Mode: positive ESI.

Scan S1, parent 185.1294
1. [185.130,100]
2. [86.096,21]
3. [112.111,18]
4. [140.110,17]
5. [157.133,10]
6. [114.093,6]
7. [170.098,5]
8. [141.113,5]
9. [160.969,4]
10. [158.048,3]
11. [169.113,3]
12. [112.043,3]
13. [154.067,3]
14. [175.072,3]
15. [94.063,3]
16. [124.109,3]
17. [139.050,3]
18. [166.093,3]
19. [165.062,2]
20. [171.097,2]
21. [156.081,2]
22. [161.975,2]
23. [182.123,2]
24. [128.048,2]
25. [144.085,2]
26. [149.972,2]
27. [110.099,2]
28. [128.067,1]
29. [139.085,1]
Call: Neutral losses: CO to 157.133. Peaks explained: 157.133 C8H17N2O+, 112.111 C7H14N+, 86.096 C5H12N+. Best ion formula, uncertain: C9H17N2O2+. Observed at 104 s.

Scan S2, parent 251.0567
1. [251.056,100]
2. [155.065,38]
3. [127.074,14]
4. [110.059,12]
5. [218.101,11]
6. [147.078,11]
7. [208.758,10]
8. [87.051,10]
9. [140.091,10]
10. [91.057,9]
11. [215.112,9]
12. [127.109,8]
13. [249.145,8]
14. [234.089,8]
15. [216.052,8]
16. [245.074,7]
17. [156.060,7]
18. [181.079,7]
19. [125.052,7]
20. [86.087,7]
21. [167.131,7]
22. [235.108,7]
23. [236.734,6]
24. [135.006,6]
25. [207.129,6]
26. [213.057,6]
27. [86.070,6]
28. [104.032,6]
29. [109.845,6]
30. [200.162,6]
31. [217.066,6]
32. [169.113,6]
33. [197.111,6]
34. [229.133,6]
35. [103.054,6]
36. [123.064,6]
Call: No confident formula. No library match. Observed at 118 s.

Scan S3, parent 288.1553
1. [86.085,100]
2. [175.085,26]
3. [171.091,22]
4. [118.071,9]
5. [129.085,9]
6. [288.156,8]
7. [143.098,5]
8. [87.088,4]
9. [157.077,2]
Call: Candidate ion formulas, none certain: C12H22N3O5+ (score 0.17, explains 62%). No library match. Observed at 121 s.

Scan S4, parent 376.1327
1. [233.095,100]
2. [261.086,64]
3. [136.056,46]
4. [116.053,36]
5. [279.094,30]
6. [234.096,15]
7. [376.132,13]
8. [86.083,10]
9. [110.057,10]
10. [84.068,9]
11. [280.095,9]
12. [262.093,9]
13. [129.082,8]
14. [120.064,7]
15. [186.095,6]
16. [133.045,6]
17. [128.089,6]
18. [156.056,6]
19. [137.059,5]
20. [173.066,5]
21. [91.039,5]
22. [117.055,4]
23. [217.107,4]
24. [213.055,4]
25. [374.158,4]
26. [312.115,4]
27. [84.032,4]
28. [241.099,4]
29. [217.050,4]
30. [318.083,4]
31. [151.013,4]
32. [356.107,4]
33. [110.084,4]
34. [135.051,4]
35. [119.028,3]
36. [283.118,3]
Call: Small ions: 120.064 C4H10NO3+. Candidate ion formulas, none certain: C18H22N3O4S+ (score 0.75, explains 87%). The first would be C18H21N3O4S as [M+H]+. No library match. Observed at 123 s.

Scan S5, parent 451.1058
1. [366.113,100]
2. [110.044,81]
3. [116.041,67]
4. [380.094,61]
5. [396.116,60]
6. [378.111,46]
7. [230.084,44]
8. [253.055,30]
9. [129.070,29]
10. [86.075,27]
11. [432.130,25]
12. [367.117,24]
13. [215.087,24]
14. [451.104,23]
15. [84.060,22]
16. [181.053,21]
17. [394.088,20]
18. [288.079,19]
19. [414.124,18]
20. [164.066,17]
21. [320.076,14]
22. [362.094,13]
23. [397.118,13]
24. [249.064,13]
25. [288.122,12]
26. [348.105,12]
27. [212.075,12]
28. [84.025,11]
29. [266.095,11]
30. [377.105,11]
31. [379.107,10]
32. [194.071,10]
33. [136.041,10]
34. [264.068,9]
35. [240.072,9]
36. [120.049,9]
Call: Neutral losses: C2H2O3 to 377.105. Small ions: 129.070 C10H9+. No confident formula. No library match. Observed at 133 s.

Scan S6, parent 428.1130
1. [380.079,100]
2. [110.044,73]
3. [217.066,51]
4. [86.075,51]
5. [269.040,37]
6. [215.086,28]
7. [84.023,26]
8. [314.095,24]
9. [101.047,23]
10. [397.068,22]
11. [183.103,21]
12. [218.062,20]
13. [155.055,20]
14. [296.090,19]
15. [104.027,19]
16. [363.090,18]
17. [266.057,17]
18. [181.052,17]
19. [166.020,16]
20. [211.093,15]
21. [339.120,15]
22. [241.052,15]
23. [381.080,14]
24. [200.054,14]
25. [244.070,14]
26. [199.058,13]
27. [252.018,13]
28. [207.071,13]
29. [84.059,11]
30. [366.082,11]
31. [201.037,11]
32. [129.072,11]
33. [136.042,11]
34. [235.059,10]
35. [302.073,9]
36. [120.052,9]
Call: Neutral losses: CH5N to 397.068, C6H10O5 to 266.057. Candidate ion formulas, none certain: C17H22N3O8S+ (score 0.12, explains 88%). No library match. Observed at 133 s.

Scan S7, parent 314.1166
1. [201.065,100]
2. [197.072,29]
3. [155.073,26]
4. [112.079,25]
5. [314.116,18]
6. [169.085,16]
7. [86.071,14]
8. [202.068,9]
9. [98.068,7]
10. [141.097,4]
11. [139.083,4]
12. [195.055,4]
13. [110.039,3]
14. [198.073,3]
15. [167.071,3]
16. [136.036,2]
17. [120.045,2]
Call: Candidate ion formulas, none certain: C13H20N3O4S+ (score 0.08, explains 75%). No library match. Observed at 137 s.

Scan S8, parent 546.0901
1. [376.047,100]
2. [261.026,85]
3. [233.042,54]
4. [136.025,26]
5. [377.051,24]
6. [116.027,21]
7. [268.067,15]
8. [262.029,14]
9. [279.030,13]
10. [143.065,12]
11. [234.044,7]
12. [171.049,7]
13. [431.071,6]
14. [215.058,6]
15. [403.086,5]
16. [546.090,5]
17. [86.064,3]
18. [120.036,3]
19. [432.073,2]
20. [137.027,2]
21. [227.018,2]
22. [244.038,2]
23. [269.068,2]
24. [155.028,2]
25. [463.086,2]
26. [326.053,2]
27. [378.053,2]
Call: Candidate ion formulas, none certain: C24H20NO14+ (score 0.23, explains 91%). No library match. Observed at 145 s.

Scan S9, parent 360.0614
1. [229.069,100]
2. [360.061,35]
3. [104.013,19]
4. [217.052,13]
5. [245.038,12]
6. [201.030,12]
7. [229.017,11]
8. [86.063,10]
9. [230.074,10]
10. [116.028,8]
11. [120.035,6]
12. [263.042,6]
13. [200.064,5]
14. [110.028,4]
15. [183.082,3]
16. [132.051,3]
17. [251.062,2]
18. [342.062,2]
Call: No confident formula. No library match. Observed at 145 s.

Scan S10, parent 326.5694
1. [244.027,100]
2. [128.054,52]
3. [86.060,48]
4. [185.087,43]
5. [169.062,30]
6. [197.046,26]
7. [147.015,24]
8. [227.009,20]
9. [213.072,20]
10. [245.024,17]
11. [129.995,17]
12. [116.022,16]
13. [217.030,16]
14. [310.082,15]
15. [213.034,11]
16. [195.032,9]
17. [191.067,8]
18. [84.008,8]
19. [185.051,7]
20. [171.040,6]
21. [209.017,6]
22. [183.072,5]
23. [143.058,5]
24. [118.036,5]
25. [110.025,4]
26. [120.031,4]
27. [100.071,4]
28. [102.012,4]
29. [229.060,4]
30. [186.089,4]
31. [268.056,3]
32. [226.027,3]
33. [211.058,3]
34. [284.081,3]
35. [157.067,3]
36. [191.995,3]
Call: Small ions: 86.060 C4H8NO+, 84.008 C3H2NO2+. No confident formula. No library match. Observed at 150 s.

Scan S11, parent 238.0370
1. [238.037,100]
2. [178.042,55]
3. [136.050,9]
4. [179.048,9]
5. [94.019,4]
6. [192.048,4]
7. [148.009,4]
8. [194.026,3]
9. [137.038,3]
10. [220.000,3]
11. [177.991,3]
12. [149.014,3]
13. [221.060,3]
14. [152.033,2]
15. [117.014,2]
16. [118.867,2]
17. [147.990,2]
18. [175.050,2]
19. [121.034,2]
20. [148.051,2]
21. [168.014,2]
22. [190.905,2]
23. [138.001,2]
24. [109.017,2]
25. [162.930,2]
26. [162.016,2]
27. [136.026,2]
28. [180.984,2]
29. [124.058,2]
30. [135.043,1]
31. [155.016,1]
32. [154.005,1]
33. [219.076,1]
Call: Candidate ion formulas, none certain: C10H9ClN3O2+ (score 0.32, explains 53%). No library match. Observed at 208 s.

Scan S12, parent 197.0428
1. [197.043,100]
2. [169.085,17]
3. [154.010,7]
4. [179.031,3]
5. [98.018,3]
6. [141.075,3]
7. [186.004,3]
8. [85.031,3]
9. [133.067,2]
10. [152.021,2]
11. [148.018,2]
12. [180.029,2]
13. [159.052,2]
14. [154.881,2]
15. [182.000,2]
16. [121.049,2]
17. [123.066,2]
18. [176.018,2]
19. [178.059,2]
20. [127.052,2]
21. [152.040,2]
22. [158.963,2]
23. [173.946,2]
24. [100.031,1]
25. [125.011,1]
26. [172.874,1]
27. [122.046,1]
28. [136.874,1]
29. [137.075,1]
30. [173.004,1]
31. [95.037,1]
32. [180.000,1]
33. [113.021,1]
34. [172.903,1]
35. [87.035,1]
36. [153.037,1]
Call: Neutral losses: H2O to 179.031, CH3NO to 152.021. No confident formula. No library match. Observed at 228 s.

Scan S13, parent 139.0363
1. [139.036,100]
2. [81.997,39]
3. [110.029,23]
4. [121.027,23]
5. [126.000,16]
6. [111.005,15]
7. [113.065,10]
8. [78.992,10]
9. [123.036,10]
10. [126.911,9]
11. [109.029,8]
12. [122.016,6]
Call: Neutral losses: H2O to 121.027, C2H4 to 111.005. No confident formula. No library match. Observed at 294 s.

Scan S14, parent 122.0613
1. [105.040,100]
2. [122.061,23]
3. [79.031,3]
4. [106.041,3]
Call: Composition C7H8NO+; not identified further. Much of the strong signal is not assigned to this ion. Observed at 357 s.

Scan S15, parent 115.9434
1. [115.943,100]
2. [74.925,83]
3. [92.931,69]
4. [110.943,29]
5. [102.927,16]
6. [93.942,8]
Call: Reads as inorganic or metal-containing ion. Estimated probability 0.80. Observed at 455 s.

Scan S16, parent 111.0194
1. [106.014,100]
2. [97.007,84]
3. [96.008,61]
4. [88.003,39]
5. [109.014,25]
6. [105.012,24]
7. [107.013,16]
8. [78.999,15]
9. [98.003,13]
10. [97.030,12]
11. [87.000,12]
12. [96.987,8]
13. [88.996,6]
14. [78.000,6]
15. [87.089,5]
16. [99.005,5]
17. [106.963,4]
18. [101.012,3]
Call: Small ions: 96.008 C4H2NO2+. No confident formula. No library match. Observed at 742 s.

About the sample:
Source given for the study: Escherichia coli
MS platform: maXis 4G
Study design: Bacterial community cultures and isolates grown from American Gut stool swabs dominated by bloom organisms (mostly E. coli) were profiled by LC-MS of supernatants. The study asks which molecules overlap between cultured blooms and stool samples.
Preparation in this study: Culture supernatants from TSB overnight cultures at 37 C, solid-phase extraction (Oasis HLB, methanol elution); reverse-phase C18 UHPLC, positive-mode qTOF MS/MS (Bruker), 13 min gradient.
Material: culture supernatant
Extract: solid-phase extraction, methanol eluate
Medium: tryptic soy broth
Data set: AMG Bloom Attack
